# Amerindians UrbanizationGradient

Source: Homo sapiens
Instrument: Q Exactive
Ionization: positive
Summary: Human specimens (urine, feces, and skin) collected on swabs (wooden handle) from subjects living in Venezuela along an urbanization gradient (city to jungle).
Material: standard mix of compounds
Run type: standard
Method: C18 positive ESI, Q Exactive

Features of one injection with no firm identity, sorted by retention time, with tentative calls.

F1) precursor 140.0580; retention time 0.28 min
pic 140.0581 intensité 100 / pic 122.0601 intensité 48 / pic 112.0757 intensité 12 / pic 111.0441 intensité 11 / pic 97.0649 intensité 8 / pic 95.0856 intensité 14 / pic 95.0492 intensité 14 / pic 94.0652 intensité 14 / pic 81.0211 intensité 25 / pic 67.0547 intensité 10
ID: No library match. Formula: undetermined. Fragments with one fitting formula: 67.0547 C5H7+.

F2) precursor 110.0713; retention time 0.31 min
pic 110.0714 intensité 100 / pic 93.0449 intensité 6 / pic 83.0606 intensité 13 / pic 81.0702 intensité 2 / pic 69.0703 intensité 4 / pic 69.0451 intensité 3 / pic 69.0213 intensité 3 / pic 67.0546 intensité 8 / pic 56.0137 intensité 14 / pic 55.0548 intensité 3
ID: C5H8N3+; most likely C5H7N3 as [M+H]+. No structure assigned.

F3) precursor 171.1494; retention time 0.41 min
pic 171.1493 intensité 100 "C9H19N2O+ precursor" / pic 125.0961 intensité 14 "C8H13O+ (loss of CH6N2)" / pic 111.0443 intensité 14 / pic 107.0858 intensité 13 "C8H11+ (loss of CH8N2O)" / pic 97.1012 intensité 31 "C7H13+ (loss of C2H6N2O)" / pic 89.0710 intensité 94 "C3H9N2O+ (loss of C6H10)" / pic 83.0858 intensité 41 "C6H11+ (loss of C3H8N2O)" / pic 72.0448 intensité 60 "C3H6NO+ (loss of C6H13N)" / pic 69.0702 intensité 26 "C5H9+" / pic 55.0548 intensité 40 "C4H7+"
ID: Likely 3-Cyclohexyl-1,1-dimethylurea, CN(C)C(=O)NC1CCCCC1 (C9H18N2O, [M+H]+). (p = 0.75).
Ranked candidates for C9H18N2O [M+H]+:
- 3-Cyclohexyl-1,1-dimethylurea, CN(C)C(=O)NC1CCCCC1: 0.75
- N,N,4,4,6-pentamethyl-5,6-dihydro-1,3-oxazin-2-amine, CC1CC(C)(C)N=C(N(C)C)O1: 0.06
- none of these: 0.19

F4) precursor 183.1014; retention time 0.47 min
pic 165.0908 intensité 41 "C10H13O2+ (loss of H2O)" / pic 155.0703 intensité 37 "C8H11O3+ (loss of C2H4)" / pic 137.0960 intensité 40 "C9H13O+ (loss of CH2O2)" / pic 125.0600 intensité 51 "C7H9O2+ (loss of C3H6O)" / pic 123.0806 intensité 47 "C8H11O+ (loss of C2H4O2)" / pic 123.0443 intensité 100 "C7H7O2+ (loss of C3H8O)" / pic 95.0856 intensité 61 "C7H11+ (loss of C3H4O3)" / pic 95.0493 intensité 92 "C6H7O+ (loss of C4H8O2)" / pic 81.0701 intensité 36 "C6H9+" / pic 67.0546 intensité 39 "C5H7+"
ID: Best ion formula, uncertain: C10H15O3+. A better scan would help confirm this. (p = 0.81)

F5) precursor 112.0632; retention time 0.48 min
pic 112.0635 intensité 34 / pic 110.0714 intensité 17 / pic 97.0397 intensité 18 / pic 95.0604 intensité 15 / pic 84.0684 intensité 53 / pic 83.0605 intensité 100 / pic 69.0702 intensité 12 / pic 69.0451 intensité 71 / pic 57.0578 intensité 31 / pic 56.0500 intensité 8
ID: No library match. Formula: undetermined. Neutral losses: CO to 84.0684. Fragments with one fitting formula: 83.0605 C4H7N2+, 69.0451 C3H5N2+, 56.0500 C3H6N+.

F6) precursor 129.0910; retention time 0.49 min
pic 129.0910 intensité 5 "C7H13O2+ precursor" / pic 111.0805 intensité 14 "C7H11O+ (loss of H2O)" / pic 111.0441 intensité 9 / pic 101.0599 intensité 4 "C5H9O2+ (loss of C2H4)" / pic 84.0446 intensité 10 / pic 83.0857 intensité 36 "C6H11+ (loss of CH2O2)" / pic 83.0493 intensité 29 "C5H7O+ (loss of C2H6O)" / pic 71.0496 intensité 5 "C4H7O+ (loss of C3H6O)" / pic 69.0703 intensité 100 "C5H9+ (loss of C2H4O2)" / pic 55.0548 intensité 49 "C4H7+ (loss of C3H6O2)"
ID: C7H13O2+; most likely C7H12O2 as [M+H]+. No structure assigned. (p = 0.88)

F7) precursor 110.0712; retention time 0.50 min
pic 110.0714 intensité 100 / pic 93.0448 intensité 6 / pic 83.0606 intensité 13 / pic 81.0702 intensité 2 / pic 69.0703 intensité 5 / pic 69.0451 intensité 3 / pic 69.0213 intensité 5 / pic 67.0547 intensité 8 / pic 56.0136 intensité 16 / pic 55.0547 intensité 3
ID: C5H8N3+; most likely C5H7N3 as [M+H]+. No structure assigned.

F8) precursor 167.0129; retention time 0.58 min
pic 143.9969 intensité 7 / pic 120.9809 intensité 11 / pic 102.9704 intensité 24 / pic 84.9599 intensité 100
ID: Likely inorganic or metal-containing ion. (p = 0.80)

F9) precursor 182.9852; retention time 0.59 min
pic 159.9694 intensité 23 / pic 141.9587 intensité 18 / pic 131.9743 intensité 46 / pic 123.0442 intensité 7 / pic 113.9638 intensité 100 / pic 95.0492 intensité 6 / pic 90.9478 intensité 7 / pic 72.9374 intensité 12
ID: Probably not a sample metabolite as such: iron adduct ion, FeC5H7N2O2+. A better scan would help confirm this. (p = 0.92)

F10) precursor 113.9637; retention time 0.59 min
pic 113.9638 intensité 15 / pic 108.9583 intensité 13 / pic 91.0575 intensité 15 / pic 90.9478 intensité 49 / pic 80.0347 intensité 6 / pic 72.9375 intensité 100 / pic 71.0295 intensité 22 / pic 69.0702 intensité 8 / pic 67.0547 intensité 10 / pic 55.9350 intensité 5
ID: Probably not a sample metabolite as such: iron adduct ion, FeC2H4NO+. (p = 0.97)

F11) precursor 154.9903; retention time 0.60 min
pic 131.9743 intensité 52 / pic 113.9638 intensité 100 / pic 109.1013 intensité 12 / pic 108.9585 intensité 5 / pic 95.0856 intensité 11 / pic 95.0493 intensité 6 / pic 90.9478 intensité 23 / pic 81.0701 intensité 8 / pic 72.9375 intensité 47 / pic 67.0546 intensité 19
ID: Likely inorganic or metal-containing ion. (p = 0.80)

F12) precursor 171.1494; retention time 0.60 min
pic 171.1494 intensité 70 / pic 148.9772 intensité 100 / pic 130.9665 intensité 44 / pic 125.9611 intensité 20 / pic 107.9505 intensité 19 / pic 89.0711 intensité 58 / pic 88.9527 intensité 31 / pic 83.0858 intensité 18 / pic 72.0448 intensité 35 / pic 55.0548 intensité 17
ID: Best ion formula, uncertain: C9H19N2O+. Some main peaks are unassigned, so the spectrum may be mixed.

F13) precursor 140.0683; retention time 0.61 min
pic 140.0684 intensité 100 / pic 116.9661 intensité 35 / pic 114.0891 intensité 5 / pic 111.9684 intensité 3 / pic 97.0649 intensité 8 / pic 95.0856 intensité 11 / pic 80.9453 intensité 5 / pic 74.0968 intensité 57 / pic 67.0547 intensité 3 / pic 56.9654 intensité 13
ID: Best ion formula, uncertain: C5H11NNaO2+. The call may need more than this one scan.

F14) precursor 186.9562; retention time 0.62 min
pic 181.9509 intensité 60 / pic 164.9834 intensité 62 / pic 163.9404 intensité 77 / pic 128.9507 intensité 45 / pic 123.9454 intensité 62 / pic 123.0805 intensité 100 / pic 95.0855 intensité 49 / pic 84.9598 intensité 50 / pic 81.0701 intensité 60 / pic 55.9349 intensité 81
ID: Likely inorganic or metal-containing ion. (p = 0.80)

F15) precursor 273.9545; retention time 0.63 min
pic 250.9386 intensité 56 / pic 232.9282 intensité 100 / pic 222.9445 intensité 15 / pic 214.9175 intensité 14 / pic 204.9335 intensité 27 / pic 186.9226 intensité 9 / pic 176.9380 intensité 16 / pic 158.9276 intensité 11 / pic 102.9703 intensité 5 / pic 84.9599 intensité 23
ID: Likely inorganic or metal-containing ion. (p = 0.80)

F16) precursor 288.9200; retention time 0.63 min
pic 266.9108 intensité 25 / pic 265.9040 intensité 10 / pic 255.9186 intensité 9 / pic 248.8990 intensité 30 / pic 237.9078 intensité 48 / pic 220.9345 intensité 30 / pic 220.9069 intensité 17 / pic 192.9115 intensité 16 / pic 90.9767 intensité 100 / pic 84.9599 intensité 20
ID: Likely inorganic or metal-containing ion. (p = 0.80)

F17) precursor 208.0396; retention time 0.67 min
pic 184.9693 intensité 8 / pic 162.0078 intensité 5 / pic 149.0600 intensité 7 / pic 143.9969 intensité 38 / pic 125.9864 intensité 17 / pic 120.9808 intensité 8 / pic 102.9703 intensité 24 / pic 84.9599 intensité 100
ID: Probably not a sample metabolite as such: calcium adduct ion, CaC7H10N3O2+. (p = 0.80)

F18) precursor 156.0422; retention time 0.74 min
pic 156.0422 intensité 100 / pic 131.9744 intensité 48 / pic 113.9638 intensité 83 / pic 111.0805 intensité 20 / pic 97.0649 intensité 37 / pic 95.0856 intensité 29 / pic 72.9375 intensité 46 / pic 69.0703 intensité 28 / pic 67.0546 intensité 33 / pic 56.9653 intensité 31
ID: Best ion formula, uncertain: C8H7NNaO+. Another ion of the same compound would help confirm this. Some main peaks are unassigned, so the spectrum may be mixed.

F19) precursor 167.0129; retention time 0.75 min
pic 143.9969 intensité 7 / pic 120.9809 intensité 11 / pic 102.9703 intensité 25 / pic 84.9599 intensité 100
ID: Likely inorganic or metal-containing ion. (p = 0.80)

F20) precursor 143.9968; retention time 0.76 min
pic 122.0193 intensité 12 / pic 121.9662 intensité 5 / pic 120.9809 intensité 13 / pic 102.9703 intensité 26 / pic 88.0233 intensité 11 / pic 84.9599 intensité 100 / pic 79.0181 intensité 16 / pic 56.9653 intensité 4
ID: Likely inorganic or metal-containing ion. (p = 0.80)

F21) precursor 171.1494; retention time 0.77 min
pic 171.1493 intensité 100 "C9H19N2O+ precursor" / pic 148.9771 intensité 75 / pic 130.9665 intensité 31 / pic 125.9611 intensité 15 / pic 89.0710 intensité 73 "C3H9N2O+ (loss of C6H10)" / pic 88.9527 intensité 31 / pic 84.9598 intensité 18 / pic 83.0857 intensité 20 "C6H11+ (loss of C3H8N2O)" / pic 72.0447 intensité 47 "C3H6NO+ (loss of C6H13N)" / pic 55.0548 intensité 16 "C4H7+"
ID: The ion is C9H19N2O+. (p = 0.96).
Ranked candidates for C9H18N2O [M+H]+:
- 3-Cyclohexyl-1,1-dimethylurea, CN(C)C(=O)NC1CCCCC1: 0.37
- none of these: 0.63

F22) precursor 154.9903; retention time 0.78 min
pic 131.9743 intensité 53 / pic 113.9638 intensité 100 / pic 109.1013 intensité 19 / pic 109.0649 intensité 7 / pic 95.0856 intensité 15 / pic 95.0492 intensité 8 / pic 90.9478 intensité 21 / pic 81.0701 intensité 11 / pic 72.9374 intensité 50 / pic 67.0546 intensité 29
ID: Probably not a sample metabolite as such: iron adduct ion, FeC4H7N2O+. (p = 0.95)

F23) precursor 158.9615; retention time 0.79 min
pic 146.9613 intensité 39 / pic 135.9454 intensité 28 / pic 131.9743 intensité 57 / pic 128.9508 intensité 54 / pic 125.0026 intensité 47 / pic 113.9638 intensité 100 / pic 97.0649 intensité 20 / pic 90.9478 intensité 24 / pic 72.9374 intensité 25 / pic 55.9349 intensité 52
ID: Likely inorganic or metal-containing ion. (p = 0.80)

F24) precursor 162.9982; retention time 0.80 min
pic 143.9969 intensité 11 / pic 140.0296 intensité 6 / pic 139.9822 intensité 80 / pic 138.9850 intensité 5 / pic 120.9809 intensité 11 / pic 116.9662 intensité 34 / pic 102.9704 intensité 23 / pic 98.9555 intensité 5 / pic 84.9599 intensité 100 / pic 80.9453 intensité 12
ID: Likely inorganic or metal-containing ion. A better scan would help confirm this. (p = 0.71)

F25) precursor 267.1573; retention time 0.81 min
pic 267.1567 intensité 100 "C15H23O4+ precursor" / pic 245.0461 intensité 5 / pic 244.8857 intensité 5 / pic 220.9059 intensité 4 / pic 209.1177 intensité 14 "C12H17O3+ (loss of C3H6O)" / pic 192.9108 intensité 8 / pic 133.1017 intensité 5 "C10H13+" / pic 99.0441 intensité 7 "C5H7O2+" / pic 93.0701 intensité 4 "C7H9+" / pic 84.9600 intensité 6
ID: Best ion formula, uncertain: C15H23O4+. A better scan would help confirm this. (p = 0.53)

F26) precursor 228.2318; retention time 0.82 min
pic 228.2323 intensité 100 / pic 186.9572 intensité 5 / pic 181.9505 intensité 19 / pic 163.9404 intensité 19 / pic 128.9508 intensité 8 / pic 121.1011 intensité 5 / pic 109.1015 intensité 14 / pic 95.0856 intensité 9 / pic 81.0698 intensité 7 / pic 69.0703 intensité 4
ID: Best ion formula, uncertain: C14H30NO+. A better scan would help confirm this.

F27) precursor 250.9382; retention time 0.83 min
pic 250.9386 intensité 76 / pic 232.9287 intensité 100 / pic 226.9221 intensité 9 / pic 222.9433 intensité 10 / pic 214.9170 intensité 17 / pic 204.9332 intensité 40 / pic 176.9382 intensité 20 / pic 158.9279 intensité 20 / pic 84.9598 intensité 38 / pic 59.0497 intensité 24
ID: Likely inorganic or metal-containing ion. (p = 0.80)

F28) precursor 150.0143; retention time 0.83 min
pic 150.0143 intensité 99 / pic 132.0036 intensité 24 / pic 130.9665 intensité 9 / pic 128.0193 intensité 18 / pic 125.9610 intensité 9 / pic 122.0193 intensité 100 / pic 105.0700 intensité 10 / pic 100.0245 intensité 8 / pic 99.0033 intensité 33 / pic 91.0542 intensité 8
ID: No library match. Formula: undetermined. Neutral losses: H2O to 132.0036, CO to 122.0193.

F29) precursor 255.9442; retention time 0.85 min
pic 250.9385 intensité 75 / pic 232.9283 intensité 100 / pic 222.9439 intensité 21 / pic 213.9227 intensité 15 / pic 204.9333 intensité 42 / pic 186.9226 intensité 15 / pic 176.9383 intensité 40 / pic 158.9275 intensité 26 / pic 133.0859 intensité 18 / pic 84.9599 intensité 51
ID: Likely inorganic or metal-containing ion. (p = 0.80)

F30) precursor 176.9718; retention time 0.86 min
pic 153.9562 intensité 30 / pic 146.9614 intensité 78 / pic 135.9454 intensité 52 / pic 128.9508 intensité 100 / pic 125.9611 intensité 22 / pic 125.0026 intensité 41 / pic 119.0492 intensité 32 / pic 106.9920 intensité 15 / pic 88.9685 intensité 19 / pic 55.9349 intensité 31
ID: Likely inorganic or metal-containing ion. (p = 0.80)
